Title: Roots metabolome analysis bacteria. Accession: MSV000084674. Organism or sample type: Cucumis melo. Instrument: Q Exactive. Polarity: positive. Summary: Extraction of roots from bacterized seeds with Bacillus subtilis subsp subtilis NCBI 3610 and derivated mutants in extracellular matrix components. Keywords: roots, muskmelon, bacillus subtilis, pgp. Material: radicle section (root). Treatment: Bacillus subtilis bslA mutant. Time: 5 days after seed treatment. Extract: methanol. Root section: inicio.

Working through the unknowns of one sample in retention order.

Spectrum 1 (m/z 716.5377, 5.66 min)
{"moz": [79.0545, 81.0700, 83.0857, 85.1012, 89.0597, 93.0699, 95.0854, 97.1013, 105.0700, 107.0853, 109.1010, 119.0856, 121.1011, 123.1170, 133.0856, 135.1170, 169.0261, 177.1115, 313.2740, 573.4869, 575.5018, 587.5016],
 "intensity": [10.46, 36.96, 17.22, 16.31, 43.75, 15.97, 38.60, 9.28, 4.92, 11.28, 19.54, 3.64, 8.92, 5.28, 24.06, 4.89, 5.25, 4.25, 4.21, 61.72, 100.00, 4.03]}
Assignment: By mass alone: 133.0856 C6H13O3+, 123.1170 C9H15+, 121.1011 C9H13+, 109.1010 C8H13+, 107.0853 C8H11+, 97.1013 C7H13+, 95.0854 C7H11+, 93.0699 C7H9+, 89.0597 C4H9O2+, 85.1012 C6H13+, 83.0857 C6H11+, 81.0700 C6H9+, 79.0545 C6H7+. No formula scored well. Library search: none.

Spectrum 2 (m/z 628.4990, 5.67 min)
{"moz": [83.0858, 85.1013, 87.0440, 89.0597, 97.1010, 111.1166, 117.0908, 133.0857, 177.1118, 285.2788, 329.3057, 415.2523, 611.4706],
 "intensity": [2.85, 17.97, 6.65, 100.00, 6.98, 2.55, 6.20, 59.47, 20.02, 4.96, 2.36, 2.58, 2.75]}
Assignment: Tentatively CCCCCCCCCCCCCCOCCOCCOCCOCCOCCOCCOCCOCCOCCO or a related isomer (C32H66O10, [M+NH4]+). Class: Organooxygen compounds. (p = 0.69).
Assigned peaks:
- 285.2788 C18H37O2+
- 177.1118 C8H17O4+
- 133.0857 C6H13O3+
- 117.0908 C6H13O2+
- 97.1010 C7H13+
- 89.0597 C4H9O2+
- 87.0440 C4H7O2+
- 85.1013 C6H13+
Candidates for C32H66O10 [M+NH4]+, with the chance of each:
- CCCCCCCCCCCCCCOCCOCCOCCOCCOCCOCCOCCOCCOCCO, p=69%
- other, p=31%

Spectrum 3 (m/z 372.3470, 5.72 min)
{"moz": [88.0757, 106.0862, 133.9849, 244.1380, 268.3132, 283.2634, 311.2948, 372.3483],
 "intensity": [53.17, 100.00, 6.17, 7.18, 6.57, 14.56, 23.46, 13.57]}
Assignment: Likely N,N-bis(2-hydroxyethyl)octadecanamide, CCCCCCCCCCCCCCCCCC(=O)N(CCO)CCO or a close isomer (C22H45NO3, [M+H]+). Class: Fatty Acyls. (p = 0.77).
Assigned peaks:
- 372.3483 C22H46NO3+ (precursor)
- 311.2948 C20H39O2+ loss of C2H7NO
- 283.2634 C18H35O2+ loss of C4H11NO
- 106.0862 C4H12NO2+
- 88.0757 C4H10NO+
Candidates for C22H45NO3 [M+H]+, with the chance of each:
- N,N-bis(2-hydroxyethyl)octadecanamide, CCCCCCCCCCCCCCCCCC(=O)N(CCO)CCO, p=77%
- other, p=23%

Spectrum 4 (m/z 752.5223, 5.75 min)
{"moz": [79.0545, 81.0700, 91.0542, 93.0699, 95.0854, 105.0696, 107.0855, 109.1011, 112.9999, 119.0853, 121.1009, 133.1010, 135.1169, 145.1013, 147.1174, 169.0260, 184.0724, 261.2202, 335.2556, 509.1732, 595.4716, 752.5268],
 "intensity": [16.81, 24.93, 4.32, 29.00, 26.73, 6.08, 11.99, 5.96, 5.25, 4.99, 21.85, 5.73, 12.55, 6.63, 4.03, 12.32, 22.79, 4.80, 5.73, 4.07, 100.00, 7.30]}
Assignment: Tentative composition C42H75NO8P+. (p = 0.88).
Assigned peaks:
- 752.5268 C42H75NO8P+ (precursor)
- 261.2202 C18H29O+
- 184.0724 C5H15NO4P+
- 169.0260 C4H10O5P+
- 147.1174 C11H15+
- 145.1013 C11H13+
- 135.1169 C10H15+
- 133.1010 C10H13+
- 121.1009 C9H13+
- 119.0853 C9H11+
- 112.9999 CH6O4P+
- 109.1011 C8H13+
- 107.0855 C8H11+
- 105.0696 C8H9+
- 95.0854 C7H11+
- 93.0699 C7H9+
- 91.0542 C7H7+
- 81.0700 C6H9+
- 79.0545 C6H7+

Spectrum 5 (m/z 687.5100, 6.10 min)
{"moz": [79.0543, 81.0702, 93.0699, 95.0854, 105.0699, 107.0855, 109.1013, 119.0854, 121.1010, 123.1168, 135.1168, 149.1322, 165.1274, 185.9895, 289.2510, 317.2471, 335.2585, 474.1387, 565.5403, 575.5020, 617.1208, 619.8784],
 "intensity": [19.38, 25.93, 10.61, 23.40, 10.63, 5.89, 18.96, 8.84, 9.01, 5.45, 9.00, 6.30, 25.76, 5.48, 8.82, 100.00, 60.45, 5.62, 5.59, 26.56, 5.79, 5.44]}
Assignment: By mass alone: 165.1274 C11H17O+, 149.1322 C11H17+, 135.1168 C10H15+, 123.1168 C9H15+, 121.1010 C9H13+, 119.0854 C9H11+, 109.1013 C8H13+, 107.0855 C8H11+, 105.0699 C8H9+, 95.0854 C7H11+, 93.0699 C7H9+, 81.0702 C6H9+, 79.0543 C6H7+. Tentative formulas, best first: C42H72O5P+ (88% of fragment height). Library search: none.

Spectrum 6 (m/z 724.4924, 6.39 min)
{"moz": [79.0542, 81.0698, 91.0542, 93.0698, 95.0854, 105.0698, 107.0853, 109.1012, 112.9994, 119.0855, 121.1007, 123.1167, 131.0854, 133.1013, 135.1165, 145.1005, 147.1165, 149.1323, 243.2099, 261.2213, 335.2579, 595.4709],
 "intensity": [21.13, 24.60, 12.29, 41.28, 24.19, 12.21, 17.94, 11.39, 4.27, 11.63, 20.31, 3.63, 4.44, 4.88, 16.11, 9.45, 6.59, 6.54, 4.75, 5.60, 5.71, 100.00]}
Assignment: Likely CCC=CCC=CCC=CCCCCCCCC(=O)OCC(COP(=O)(O)OC)OC(=O)CCCCCCCC=CCC=CCC=CCC or a close isomer (C40H67O8P, [M+NH4]+). (p = 0.80).
Assigned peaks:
- 335.2579 C21H35O3+
- 261.2213 C18H29O+
- 243.2099 C18H27+
- 149.1323 C11H17+
- 147.1165 C11H15+
- 145.1005 C11H13+
- 135.1165 C10H15+
- 133.1013 C10H13+
- 131.0854 C10H11+
- 121.1007 C9H13+
- 119.0855 C9H11+
- 112.9994 CH6O4P+
- 109.1012 C8H13+
- 107.0853 C8H11+
- 105.0698 C8H9+
- 95.0854 C7H11+
- 93.0698 C7H9+
- 91.0542 C7H7+
- 81.0698 C6H9+
- 79.0542 C6H7+
Candidates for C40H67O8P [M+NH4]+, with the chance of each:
- CCC=CCC=CCC=CCCCCCCCC(=O)OCC(COP(=O)(O)OC)OC(=O)CCCCCCCC=CCC=CCC=CCC, p=80%
- other, p=20%

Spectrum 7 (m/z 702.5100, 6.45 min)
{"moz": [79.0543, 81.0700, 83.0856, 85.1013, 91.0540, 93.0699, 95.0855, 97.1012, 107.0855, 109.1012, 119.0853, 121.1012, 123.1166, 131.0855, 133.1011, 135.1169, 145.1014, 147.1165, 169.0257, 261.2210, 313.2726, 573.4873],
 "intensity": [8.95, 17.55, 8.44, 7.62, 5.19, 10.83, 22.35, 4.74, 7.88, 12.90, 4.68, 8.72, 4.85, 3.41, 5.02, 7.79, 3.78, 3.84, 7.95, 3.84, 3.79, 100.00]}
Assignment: Tentatively CCC=CCC=CCC=CCCCCCCCC(=O)OC(COC(=O)CCCCCCCCCCCCCCC)COP(=O)(O)OC or a related isomer (C38H69O8P, [M+NH4]+). Class: Glycerophospholipids. (p = 0.62).
Assigned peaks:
- 573.4873 C37H65O4+ loss of CH8NO4P
- 169.0257 C4H10O5P+
- 135.1169 C10H15+
- 133.1011 C10H13+
- 123.1166 C9H15+
- 121.1012 C9H13+
- 119.0853 C9H11+
- 109.1012 C8H13+
- 107.0855 C8H11+
- 97.1012 C7H13+
- 95.0855 C7H11+
- 93.0699 C7H9+
- 91.0540 C7H7+
- 85.1013 C6H13+
- 83.0856 C6H11+
- 81.0700 C6H9+
- 79.0543 C6H7+
Candidates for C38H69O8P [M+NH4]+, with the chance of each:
- CCC=CCC=CCC=CCCCCCCCC(=O)OC(COC(=O)CCCCCCCCCCCCCCC)COP(=O)(O)OC, p=62%
- CCC=CCC=CCC=CCCCCCCCC(=O)OCC(COP(=O)(O)OC)OC(=O)CCCCCCCCCCCCCCC (in silico), p=4%
- other, p=34%

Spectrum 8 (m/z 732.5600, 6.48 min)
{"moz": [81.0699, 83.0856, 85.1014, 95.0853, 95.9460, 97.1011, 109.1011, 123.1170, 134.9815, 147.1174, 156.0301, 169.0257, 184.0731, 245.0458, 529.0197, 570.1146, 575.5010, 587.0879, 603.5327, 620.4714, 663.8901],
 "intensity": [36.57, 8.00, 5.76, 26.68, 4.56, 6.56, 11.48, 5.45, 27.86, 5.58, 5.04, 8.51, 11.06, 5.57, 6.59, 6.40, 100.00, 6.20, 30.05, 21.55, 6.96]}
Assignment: By mass alone: 147.1174 C11H15+, 123.1170 C9H15+, 109.1011 C8H13+, 97.1011 C7H13+, 95.0853 C7H11+, 85.1014 C6H13+, 83.0856 C6H11+, 81.0699 C6H9+. No formula scored well. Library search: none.
